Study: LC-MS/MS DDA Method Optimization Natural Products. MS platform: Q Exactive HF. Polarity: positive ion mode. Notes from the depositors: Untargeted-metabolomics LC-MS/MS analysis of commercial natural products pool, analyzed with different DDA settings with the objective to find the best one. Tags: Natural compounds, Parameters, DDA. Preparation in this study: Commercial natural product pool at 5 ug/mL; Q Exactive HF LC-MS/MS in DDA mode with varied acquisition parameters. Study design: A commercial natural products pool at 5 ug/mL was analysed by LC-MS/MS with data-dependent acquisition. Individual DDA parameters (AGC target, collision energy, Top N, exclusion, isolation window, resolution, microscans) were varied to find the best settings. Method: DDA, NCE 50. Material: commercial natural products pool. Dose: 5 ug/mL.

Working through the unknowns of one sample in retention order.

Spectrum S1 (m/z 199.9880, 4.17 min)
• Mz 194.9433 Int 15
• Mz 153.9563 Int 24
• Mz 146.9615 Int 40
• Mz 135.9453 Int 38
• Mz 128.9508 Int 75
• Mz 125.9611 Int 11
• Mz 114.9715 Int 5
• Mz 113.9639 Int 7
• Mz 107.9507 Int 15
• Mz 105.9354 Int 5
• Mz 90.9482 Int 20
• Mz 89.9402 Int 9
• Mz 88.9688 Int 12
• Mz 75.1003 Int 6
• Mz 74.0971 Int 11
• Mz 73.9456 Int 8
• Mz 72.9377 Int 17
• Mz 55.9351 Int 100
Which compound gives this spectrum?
Likely inorganic or metal-containing ion.

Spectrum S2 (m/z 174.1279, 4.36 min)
• Mz 174.1278 Int 100 C12H16N+ (precursor)
• Mz 159.1044 Int 28 C11H13N+•
• Mz 158.0963 Int 15 C11H12N+ (loss of CH4)
• Mz 148.9775 Int 6
• Mz 146.0800 Int 19
• Mz 145.0883 Int 23 C10H11N+•
• Mz 144.0808 Int 11 C10H10N+ (loss of C2H6)
• Mz 132.0810 Int 79 C9H10N+ (loss of C3H6)
• Mz 131.0732 Int 8 C9H9N+•
• Mz 130.0655 Int 5 C9H8N+ (loss of C3H8)
• Mz 118.0654 Int 33 C8H8N+ (loss of C4H8)
• Mz 117.0576 Int 7
• Mz 106.0653 Int 13 C7H8N+ (loss of C5H8)
• Mz 85.0287 Int 8
• Mz 83.0497 Int 10
• Mz 56.9356 Int 7
• Mz 55.9350 Int 11
• Mz 55.0550 Int 5 C4H7+ (loss of C8H9N)
Best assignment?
Likely 2,2,4-Trimethyl-1,2-dihydroquinoline, CC1=CC(C)(C)Nc2ccccc21 (C12H15N, [M+H]+).
Structure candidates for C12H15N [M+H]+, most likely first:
- 2,2,4-Trimethyl-1,2-dihydroquinoline, CC1=CC(C)(C)Nc2ccccc21 (0.87)
- something else (0.13)

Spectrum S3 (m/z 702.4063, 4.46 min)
• Mz 174.1126 Int 25 C8H16NO3+
• Mz 156.1017 Int 9 C8H14NO2+
• Mz 127.0755 Int 7 C7H11O2+
• Mz 116.0709 Int 23 C5H10NO2+
• Mz 115.0993 Int 8
• Mz 114.0917 Int 11 C6H12NO+
• Mz 101.0841 Int 6
• Mz 101.0601 Int 48 C5H9O2+
• Mz 100.0761 Int 8 C5H10NO+
• Mz 98.0968 Int 22 C6H12N+
• Mz 88.0762 Int 70 C4H10NO+
• Mz 87.0446 Int 16 C4H7O2+
• Mz 84.0813 Int 6 C5H10N+
• Mz 83.0497 Int 100 C5H7O+
• Mz 73.0529 Int 7
• Mz 59.0498 Int 8 C3H7O+
• Mz 58.0659 Int 16 C3H8N+
• Mz 55.0550 Int 11 C4H7+
Best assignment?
Likely Turimycin, COC1C(O)CC(=O)OC(C)CC=CC=CC(O)C(C)CC(CC=O)C1OC1OC(C)C(OC2CC(C)(O)C(O)C(C)O2)C(N(C)C)C1O (C35H59NO13, [M+H]+). Likely class: Organooxygen compounds.
Structure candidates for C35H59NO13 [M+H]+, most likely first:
- Turimycin, COC1C(O)CC(=O)OC(C)CC=CC=CC(O)C(C)CC(CC=O)C1OC1OC(C)C(OC2CC(C)(O)C(O)C(C)O2)C(N(C)C)C1O (0.75)
- COC1C(O)CC(=O)OC(C)CC=CC=CC(O)C(C)CC(C(C)=O)C1OC1OC(C)C(OC2CC(C)(O)C(O)C(C)O2)C(N(C)C)C1O (0.04)
- something else (0.21)

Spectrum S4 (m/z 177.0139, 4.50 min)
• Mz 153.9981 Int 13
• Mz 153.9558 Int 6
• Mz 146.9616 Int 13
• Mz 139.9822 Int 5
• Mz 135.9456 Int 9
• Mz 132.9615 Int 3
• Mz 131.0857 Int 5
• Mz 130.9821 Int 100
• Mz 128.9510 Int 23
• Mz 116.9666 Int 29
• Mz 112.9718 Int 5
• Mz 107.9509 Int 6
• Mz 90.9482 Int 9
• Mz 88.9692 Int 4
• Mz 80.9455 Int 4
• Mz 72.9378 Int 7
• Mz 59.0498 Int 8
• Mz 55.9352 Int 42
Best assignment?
Likely inorganic or metal-containing ion.

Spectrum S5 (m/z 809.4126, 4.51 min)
• Mz 303.3299 Int 12
• Mz 293.1664 Int 6 C19H21N2O+
• Mz 284.1279 Int 8 C17H18NO3+
• Mz 260.1270 Int 10
• Mz 258.1117 Int 7
• Mz 225.1384 Int 83 C15H17N2+
• Mz 218.0145 Int 13
• Mz 217.9900 Int 13
• Mz 188.1075 Int 10 C12H14NO+
• Mz 174.0905 Int 11 C9H10N4+•
• Mz 169.0758 Int 16 C11H9N2+
• Mz 158.0975 Int 9 C11H12N+
• Mz 156.0813 Int 8 C11H10N+
• Mz 144.0809 Int 100 C10H10N+
• Mz 122.0971 Int 10 C8H12N+
• Mz 119.0360 Int 8 C5H3N4+
• Mz 82.0654 Int 10 C5H8N+
• Mz 66.0589 Int 5
Best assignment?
Ion C46H57N4O9+, likely [M+H]+ of C46H56N4O9; structure open.
Structure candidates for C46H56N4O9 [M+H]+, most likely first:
- Vinepidine, CCC1CC2CN(CCc3c([nH]c4ccccc34)C(C(=O)OC)(c3cc4c(cc3OC)N(C=O)C3C(O)(C(=O)OC)C(OC(C)=O)C5(CC)C=CCN6CCC43C65)C2)C1 (0.14)
- Leurosine, CCC12CN3CCc4c([nH]c5ccccc45)C(C(=O)OC)(c4cc5c(cc4OC)N(C)C4C(O)(C(=O)OC)C(OC(C)=O)C6(CC)C=CCN7CCC54C76)CC(C3)C1O2 (0.13)
- CCC1(O)CN2CCc3c([nH]c4ccccc34)C1C(C=C(C(=O)OC)c1cc3c(cc1OC)N(C)C1C(O)(C(=O)OC)C(OC(C)=O)C4(CC)C=CCN5CCC31C54)C2 (0.04)
- something else (0.69)

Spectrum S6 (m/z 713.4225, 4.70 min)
• Mz 480.6848 Int 6
• Mz 340.8021 Int 6
• Mz 303.3240 Int 7
• Mz 142.1230 Int 75 C8H16NO+
• Mz 142.0866 Int 6 C7H12NO2+
• Mz 131.0854 Int 7 C10H11+
• Mz 129.0547 Int 26 C6H9O3+
• Mz 111.0445 Int 64 C6H7O2+
• Mz 105.0697 Int 7 C8H9+
• Mz 100.0761 Int 11 C5H10NO+
• Mz 99.0808 Int 6 C6H11O+
• Mz 98.0968 Int 32 C6H12N+
• Mz 97.0651 Int 7 C6H9O+
• Mz 93.0703 Int 6 C7H9+
• Mz 85.0289 Int 27 C4H5O2+
• Mz 83.0497 Int 100 C5H7O+
• Mz 60.0450 Int 12 C2H6NO+
• Mz 55.0549 Int 10 C4H7+
Which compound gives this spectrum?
Ion C36H61N2O12+, likely [M+H]+ of C36H60N2O12; structure open.
Structure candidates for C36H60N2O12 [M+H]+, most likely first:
- COC1C(O)CC(=O)OC(C)CC=CC=CC(OC2CCC(N(C)C)C(C)O2)C(C)CC(CC=O)C1OC1OC(C)C(O)C(NC(C)=O)C1O (in silico) (0.20)
- something else (0.80)

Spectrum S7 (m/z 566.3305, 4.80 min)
• Mz 460.1176 Int 6
• Mz 303.3324 Int 6
• Mz 113.0603 Int 7 C6H9O2+
• Mz 88.0760 Int 18 C4H10NO+
• Mz 86.0606 Int 100 C4H8NO+
• Mz 72.0450 Int 14 C3H6NO+
• Mz 71.0497 Int 12 C4H7O+
• Mz 60.0451 Int 6 C2H6NO+
• Mz 58.0657 Int 23 C3H8N+
What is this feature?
Ion C28H49NNaO9+, likely [M+Na]+ of C28H49NO9; structure open. This scan alone may not settle the call.

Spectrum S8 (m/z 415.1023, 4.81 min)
• Mz 361.0690 Int 4
• Mz 346.0472 Int 100
• Mz 333.0752 Int 4
• Mz 321.0762 Int 27 C19H13O5+ (loss of C2H6O4)
• Mz 318.0525 Int 3
• Mz 315.0641 Int 5
• Mz 306.0523 Int 46 C18H10O5+•
• Mz 303.0657 Int 5 C19H11O4+ (loss of C2H8O5)
• Mz 290.0562 Int 5
• Mz 287.0705 Int 11 C19H11O3+ (loss of C2H8O6)
• Mz 275.0709 Int 4 C18H11O3+ (loss of C3H8O6)
• Mz 259.0742 Int 4
• Mz 247.0751 Int 3
• Mz 217.2323 Int 12
• Mz 163.0392 Int 3
• Mz 145.0284 Int 6 C9H5O2+
• Mz 135.0444 Int 13 C8H7O2+
• Mz 121.0650 Int 11 C8H9O+
Identity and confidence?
Tentatively Adriamycinone, COc1cccc2c1C(=O)c1c(O)c3c(c(O)c1C2=O)CC(O)(C(=O)CO)CC3O (C21H18O9, [M+H]+). Likely class: Naphthacenes.
Structure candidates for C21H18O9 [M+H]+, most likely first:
- Adriamycinone, COc1cccc2c1C(=O)c1c(O)c3c(c(O)c1C2=O)CC(O)(C(=O)CO)CC3O (0.55)
- something else (0.45)

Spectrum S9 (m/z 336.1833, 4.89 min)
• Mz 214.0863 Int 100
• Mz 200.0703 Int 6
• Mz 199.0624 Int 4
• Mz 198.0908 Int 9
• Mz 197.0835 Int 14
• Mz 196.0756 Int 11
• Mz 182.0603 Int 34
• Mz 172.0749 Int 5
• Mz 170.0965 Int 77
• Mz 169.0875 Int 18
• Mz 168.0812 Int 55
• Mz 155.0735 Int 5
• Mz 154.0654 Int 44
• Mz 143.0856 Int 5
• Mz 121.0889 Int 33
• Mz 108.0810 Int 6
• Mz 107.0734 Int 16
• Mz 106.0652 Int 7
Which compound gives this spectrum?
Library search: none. No formula scored well. Fragments with one fitting formula: 170.0965 C12H12N+, 108.0810 C7H10N+, 106.0652 C7H8N+.

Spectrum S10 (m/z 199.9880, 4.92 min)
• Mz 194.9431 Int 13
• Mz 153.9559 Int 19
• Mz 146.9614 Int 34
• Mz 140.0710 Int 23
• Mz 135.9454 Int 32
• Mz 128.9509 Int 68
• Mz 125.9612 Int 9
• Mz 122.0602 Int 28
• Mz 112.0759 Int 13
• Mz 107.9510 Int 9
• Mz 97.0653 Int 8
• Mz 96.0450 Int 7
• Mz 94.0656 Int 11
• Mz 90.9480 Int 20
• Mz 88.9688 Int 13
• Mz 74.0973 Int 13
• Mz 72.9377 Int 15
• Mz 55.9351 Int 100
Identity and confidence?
Likely inorganic or metal-containing ion.

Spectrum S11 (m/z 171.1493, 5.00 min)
• Mz 171.1495 Int 11 C9H19N2O+ (precursor)
• Mz 148.9769 Int 21
• Mz 130.9666 Int 11
• Mz 125.9613 Int 12
• Mz 107.9508 Int 12
• Mz 97.0079 Int 4
• Mz 89.9405 Int 16
• Mz 89.0715 Int 47 C3H9N2O+ (loss of C6H10)
• Mz 83.0861 Int 35 C6H11+ (loss of C3H8N2O)
• Mz 72.9378 Int 3
• Mz 72.0450 Int 100 C3H6NO+ (loss of C6H13N)
• Mz 71.9300 Int 7
• Mz 55.0550 Int 19 C4H7+ (loss of C5H12N2O)
• Mz 53.9398 Int 3
Best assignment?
Ion C9H19N2O+, likely [M+H]+ of C9H18N2O; structure open.
Structure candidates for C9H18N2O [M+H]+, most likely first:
- 3-Cyclohexyl-1,1-dimethylurea, CN(C)C(=O)NC1CCCCC1 (0.48)
- something else (0.52)

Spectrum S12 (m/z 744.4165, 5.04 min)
• Mz 174.1126 Int 5 C8H16NO3+
• Mz 116.0709 Int 5 C5H10NO2+
• Mz 109.0651 Int 100 C7H9O+
• Mz 98.0969 Int 5 C6H12N+
• Mz 88.0762 Int 15 C4H10NO+
• Mz 87.0446 Int 4 C4H7O2+
• Mz 83.0497 Int 35 C5H7O+
• Mz 81.0704 Int 10 C6H9+
• Mz 79.0548 Int 6 C6H7+
• Mz 58.0658 Int 4
Best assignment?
Tentatively Leucomycin A9, COC1C(O)CC(=O)OC(C)CC=CC=CC(O)C(C)CC(CC=O)C1OC1OC(C)C(OC2CC(C)(O)C(OC(C)=O)C(C)O2)C(N(C)C)C1O (C37H61NO14, [M+H]+). Likely class: Organooxygen compounds.
Structure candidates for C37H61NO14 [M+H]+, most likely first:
- Leucomycin A9, COC1C(O)CC(=O)OC(C)CC=CC=CC(O)C(C)CC(CC=O)C1OC1OC(C)C(OC2CC(C)(O)C(OC(C)=O)C(C)O2)C(N(C)C)C1O (0.67)
- COC1C(OC(C)=O)CC(=O)OC(C)CC=CC=CC(O)C(C)CC(CC=O)C1OC1OC(C)C(OC2CC(C)(O)C(O)C(C)O2)C(N(C)C)C1O (0.04)
- something else (0.29)

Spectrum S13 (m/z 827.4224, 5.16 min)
• Mz 295.1806 Int 17 C19H23N2O+
• Mz 272.1278 Int 25 C16H18NO3+
• Mz 225.1387 Int 20 C15H17N2+
• Mz 214.1224 Int 15 C14H16NO+
• Mz 202.1226 Int 22 C13H16NO+
• Mz 200.1064 Int 17
• Mz 188.1069 Int 25 C12H14NO+
• Mz 154.1227 Int 100 C9H16NO+
• Mz 144.0808 Int 43 C10H10N+
• Mz 140.1071 Int 38 C8H14NO+
• Mz 136.1122 Int 37 C9H14N+
• Mz 135.1043 Int 18 C9H13N+•
• Mz 134.0966 Int 15 C9H12N+
• Mz 124.1122 Int 99 C8H14N+
• Mz 122.0966 Int 28 C8H12N+
• Mz 108.0810 Int 17 C7H10N+
• Mz 107.0733 Int 42 C7H9N+•
• Mz 106.0655 Int 15 C7H8N+
Which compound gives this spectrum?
[M+H]+ of C46H58N4O10; a weak lead is CCC12C=CCN3CCC4(c5cc(C6(C(=O)OC)CC7CN(CCc8c6[nH]c6ccccc86)CC(O)(CCO)C7)c(OC)cc5N(C)C4C(O)(C(=O)OC)C1OC(C)=O)C32 or something close to it.

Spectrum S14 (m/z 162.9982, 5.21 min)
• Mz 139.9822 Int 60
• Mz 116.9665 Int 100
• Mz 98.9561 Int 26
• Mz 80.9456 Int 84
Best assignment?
Likely inorganic or metal-containing ion.

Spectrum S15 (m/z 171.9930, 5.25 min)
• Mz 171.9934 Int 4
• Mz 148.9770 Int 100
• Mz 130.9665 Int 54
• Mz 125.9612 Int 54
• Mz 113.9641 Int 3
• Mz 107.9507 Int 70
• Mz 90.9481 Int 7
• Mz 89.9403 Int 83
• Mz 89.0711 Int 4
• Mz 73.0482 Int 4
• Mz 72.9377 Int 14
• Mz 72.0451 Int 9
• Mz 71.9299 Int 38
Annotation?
Likely inorganic or metal-containing ion.

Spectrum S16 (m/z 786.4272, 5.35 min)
• Mz 174.1124 Int 5 C8H16NO3+
• Mz 116.0709 Int 5 C5H10NO2+
• Mz 114.0916 Int 4
• Mz 109.0651 Int 100 C7H9O+
• Mz 98.0969 Int 5 C6H12N+
• Mz 88.0762 Int 19 C4H10NO+
• Mz 87.0446 Int 4 C4H7O2+
• Mz 83.0497 Int 36 C5H7O+
• Mz 81.0704 Int 10 C6H9+
• Mz 79.0548 Int 6 C6H7+
• Mz 58.0658 Int 4 C3H8N+
What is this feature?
Ion C39H64NO15+, likely [M+H]+ of C39H63NO15; structure open.
Structure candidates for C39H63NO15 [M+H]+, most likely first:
- Leucomycin A8, COC1C(OC(C)=O)CC(=O)OC(C)CC=CC=CC(O)C(C)CC(CC=O)C1OC1OC(C)C(OC2CC(C)(O)C(OC(C)=O)C(C)O2)C(N(C)C)C1O (0.30)
- COC1C(O)CC(=O)OC(C)CC=CC=CC(OC(C)=O)C(C)CC(CC=O)C1OC1OC(C)C(OC2CC(C)(O)C(OC(C)=O)C(C)O2)C(N(C)C)C1O (0.06)
- something else (0.64)

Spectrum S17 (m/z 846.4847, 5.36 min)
• Mz 174.1128 Int 27 C8H16NO3+
• Mz 156.1020 Int 11 C8H14NO2+
• Mz 132.1018 Int 5 C6H14NO2+
• Mz 127.0751 Int 5 C7H11O2+
• Mz 116.0707 Int 21 C5H10NO2+
• Mz 115.0993 Int 9
• Mz 114.0918 Int 11 C6H12NO+
• Mz 101.0838 Int 7
• Mz 101.0601 Int 44 C5H9O2+
• Mz 100.0759 Int 7 C5H10NO+
• Mz 98.0968 Int 20 C6H12N+
• Mz 88.0762 Int 62 C4H10NO+
• Mz 87.0445 Int 14 C4H7O2+
• Mz 84.0813 Int 5 C5H10N+
• Mz 83.0497 Int 100 C5H7O+
• Mz 81.0702 Int 6 C6H9+
• Mz 73.0527 Int 10
• Mz 59.0497 Int 8 C3H7O+
Identity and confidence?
Tentatively COC1C(O)CC(=O)OC(C)CC=CC=CC(OC2CC(C)(O)C(O)C(C)O2)C(C)CC(CC=O)C1OC1OC(C)C(OC2CC(C)(O)C(O)C(C)O2)C(N(C)C)C1O (C42H71NO16, [M+H]+). Likely class: Organooxygen compounds.
Structure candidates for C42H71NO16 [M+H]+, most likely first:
- COC1C(O)CC(=O)OC(C)CC=CC=CC(OC2CC(C)(O)C(O)C(C)O2)C(C)CC(CC=O)C1OC1OC(C)C(OC2CC(C)(O)C(O)C(C)O2)C(N(C)C)C1O (0.53)
- COC1C(O)CC(=O)OC(C)CC=CC=CC(OC2CC(C)(O)C(O)CO2)C(C)CC(CC=O)C1OC1OC(C)C(OC2CC(C)(OC)C(O)C(C)O2)C(N(C)C)C1O (in silico) (0.03)
- something else (0.44)

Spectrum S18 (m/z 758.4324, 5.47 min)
• Mz 174.1126 Int 5 C8H16NO3+
• Mz 116.0709 Int 4 C5H10NO2+
• Mz 109.0651 Int 100 C7H9O+
• Mz 98.0968 Int 5 C6H12N+
• Mz 88.0762 Int 15 C4H10NO+
• Mz 87.0446 Int 4 C4H7O2+
• Mz 83.0497 Int 35 C5H7O+
• Mz 81.0705 Int 10 C6H9+
• Mz 79.0548 Int 6 C6H7+
• Mz 58.0658 Int 4
• Mz 57.0342 Int 9 C3H5O+
Annotation?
Tentatively Leucomycin A7, CCC(=O)OC1C(C)OC(OC2C(C)OC(OC3C(CC=O)CC(C)C(O)C=CC=CCC(C)OC(=O)CC(O)C3OC)C(O)C2N(C)C)CC1(C)O (C38H63NO14, [M+H]+).
Structure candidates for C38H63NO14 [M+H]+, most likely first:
- Leucomycin A7, CCC(=O)OC1C(C)OC(OC2C(C)OC(OC3C(CC=O)CC(C)C(O)C=CC=CCC(C)OC(=O)CC(O)C3OC)C(O)C2N(C)C)CC1(C)O (0.68)
- something else (0.32)

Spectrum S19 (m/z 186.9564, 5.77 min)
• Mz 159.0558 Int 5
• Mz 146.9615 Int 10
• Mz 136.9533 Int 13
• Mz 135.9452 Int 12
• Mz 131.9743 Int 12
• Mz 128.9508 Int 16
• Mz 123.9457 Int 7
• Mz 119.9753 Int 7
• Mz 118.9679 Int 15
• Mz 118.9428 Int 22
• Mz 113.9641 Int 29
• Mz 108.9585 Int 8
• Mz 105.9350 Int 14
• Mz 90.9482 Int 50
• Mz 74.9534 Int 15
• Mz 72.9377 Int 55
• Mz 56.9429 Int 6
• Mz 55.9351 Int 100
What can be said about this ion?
Likely inorganic or metal-containing ion.

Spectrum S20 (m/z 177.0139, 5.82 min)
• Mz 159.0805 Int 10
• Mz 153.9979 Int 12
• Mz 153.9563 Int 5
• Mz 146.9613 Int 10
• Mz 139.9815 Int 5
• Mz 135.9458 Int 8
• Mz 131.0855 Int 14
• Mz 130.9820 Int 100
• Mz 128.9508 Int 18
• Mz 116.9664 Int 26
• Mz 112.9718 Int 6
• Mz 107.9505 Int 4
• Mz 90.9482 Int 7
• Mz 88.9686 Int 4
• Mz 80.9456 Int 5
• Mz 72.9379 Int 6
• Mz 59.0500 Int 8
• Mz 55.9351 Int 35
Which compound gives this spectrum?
Likely inorganic or metal-containing ion.

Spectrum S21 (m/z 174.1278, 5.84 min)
• Mz 174.1278 Int 100 C12H16N+ (precursor)
• Mz 159.1041 Int 30 C11H13N+•
• Mz 158.0962 Int 16 C11H12N+ (loss of CH4)
• Mz 148.9765 Int 7
• Mz 146.0942 Int 6
• Mz 146.0793 Int 17
• Mz 145.0885 Int 26 C10H11N+•
• Mz 144.0808 Int 20 C10H10N+ (loss of C2H6)
• Mz 144.0525 Int 6
• Mz 132.0809 Int 75 C9H10N+ (loss of C3H6)
• Mz 130.0657 Int 7 C9H8N+ (loss of C3H8)
• Mz 118.0652 Int 37 C8H8N+ (loss of C4H8)
• Mz 116.0578 Int 22
• Mz 106.0651 Int 7 C7H8N+ (loss of C5H8)
• Mz 105.9349 Int 6
• Mz 72.9380 Int 6
• Mz 57.0706 Int 6 C4H9+ (loss of C8H7N)
• Mz 55.9351 Int 13
Best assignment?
Likely 2,2,4-Trimethyl-1,2-dihydroquinoline, CC1=CC(C)(C)Nc2ccccc21 (C12H15N, [M+H]+). Likely class: Quinolines and derivatives.
Structure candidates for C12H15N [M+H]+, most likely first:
- 2,2,4-Trimethyl-1,2-dihydroquinoline, CC1=CC(C)(C)Nc2ccccc21 (0.87)
- something else (0.13)

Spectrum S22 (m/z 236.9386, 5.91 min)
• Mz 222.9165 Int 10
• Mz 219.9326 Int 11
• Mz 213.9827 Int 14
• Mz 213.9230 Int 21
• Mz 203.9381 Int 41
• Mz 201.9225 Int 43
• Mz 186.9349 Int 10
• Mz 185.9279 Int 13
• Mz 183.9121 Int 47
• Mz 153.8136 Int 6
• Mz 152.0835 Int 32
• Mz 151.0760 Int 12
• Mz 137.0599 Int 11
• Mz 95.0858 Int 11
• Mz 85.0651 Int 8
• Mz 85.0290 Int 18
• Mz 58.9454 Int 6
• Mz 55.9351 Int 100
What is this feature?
Likely inorganic or metal-containing ion.

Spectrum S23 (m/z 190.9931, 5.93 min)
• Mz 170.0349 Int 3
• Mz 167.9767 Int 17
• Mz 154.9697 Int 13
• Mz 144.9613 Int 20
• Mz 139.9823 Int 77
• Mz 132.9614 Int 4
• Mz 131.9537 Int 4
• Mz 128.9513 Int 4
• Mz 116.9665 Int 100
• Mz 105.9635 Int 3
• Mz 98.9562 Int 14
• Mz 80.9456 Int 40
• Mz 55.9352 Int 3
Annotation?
Likely inorganic or metal-containing ion.

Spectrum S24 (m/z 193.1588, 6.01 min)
• Mz 193.1591 Int 10 C13H21O+ (precursor)
• Mz 141.9794 Int 6
• Mz 137.0961 Int 33 C9H13O+ (loss of C4H8)
• Mz 133.1012 Int 7 C10H13+ (loss of C3H8O)
• Mz 125.0965 Int 6 C8H13O+ (loss of C5H8)
• Mz 123.0805 Int 15 C8H11O+ (loss of C5H10)
• Mz 119.0858 Int 9 C9H11+ (loss of C4H10O)
• Mz 118.9633 Int 6
• Mz 111.1173 Int 7 C8H15+ (loss of C5H6O)
• Mz 109.1016 Int 9 C8H13+ (loss of C5H8O)
• Mz 107.0859 Int 7 C8H11+ (loss of C5H10O)
• Mz 105.0701 Int 5 C8H9+ (loss of C5H12O)
• Mz 97.0651 Int 8 C6H9O+ (loss of C7H12)
• Mz 95.0859 Int 16 C7H11+ (loss of C6H10O)
• Mz 81.0704 Int 6 C6H9+ (loss of C7H12O)
• Mz 69.0705 Int 100 C5H9+ (loss of C8H12O)
• Mz 67.0549 Int 4 C5H7+ (loss of C8H14O)
• Mz 55.0549 Int 6 C4H7+ (loss of C9H14O)
What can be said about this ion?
Tentatively Ionone, CC(=O)C=CC1C(C)=CCCC1(C)C (C13H20O, [M+H]+).
Structure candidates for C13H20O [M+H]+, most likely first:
- Ionone, CC(=O)C=CC1C(C)=CCCC1(C)C (0.55)
- Cycloionone, CC1=CC=C2C(C)(C)CCCC2(C)O1 (0.06)
- something else (0.39)

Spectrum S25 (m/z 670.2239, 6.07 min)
• Mz 329.9991 Int 5 C13H9BrN5O+
• Mz 327.0128 Int 31 C16H12BrN2O+
• Mz 303.3235 Int 9
• Mz 300.0260 Int 17
• Mz 299.0178 Int 100
• Mz 298.0111 Int 5
• Mz 285.0018 Int 5
• Mz 271.9709 Int 6 C13H7BrNO+
• Mz 257.9918 Int 6 C13H9BrN+
• Mz 248.0946 Int 68 C16H12N2O+•
• Mz 221.1079 Int 4
• Mz 220.1001 Int 21 C15H12N2+•
• Mz 219.0922 Int 6 C15H11N2+
• Mz 205.0773 Int 8 C14H9N2+
• Mz 181.1324 Int 6
• Mz 83.0497 Int 6 C5H7O+
• Mz 70.0657 Int 17 C4H8N+
• Mz 68.0504 Int 4 C4H6N+
Which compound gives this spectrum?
[M+H]+ of C32H40BrN5O6; a weak lead is CC(C)CC1C(=O)N2CCCC2C2(O)OC(NC(=O)C3(O)C=C4c5cccc6[nH]c(Br)c(c56)CC4N(C)C3)(C(C)C)C(=O)N12 or something close to it. Likely class: Ergoline and derivatives.
Structure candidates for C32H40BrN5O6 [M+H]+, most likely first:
- CC(C)CC1C(=O)N2CCCC2C2(O)OC(NC(=O)C3(O)C=C4c5cccc6[nH]c(Br)c(c56)CC4N(C)C3)(C(C)C)C(=O)N12 (0.08)
- CC(C)CC1C(=O)N2CCCC2C2(O)OC(NC(=O)C3C=C4c5cccc6[nH]c(Br)c(c56)CC4[N+](C)([O-])C3)(C(C)C)C(=O)N12 (0.07)
- CCC(C)C1C(=O)N2CCCC2C2(O)OC(NC(=O)C3(O)C=C4c5cccc6[nH]c(Br)c(c56)CC4N(C)C3)(C(C)C)C(=O)N12 (in silico) (0.03)
- something else (0.82)
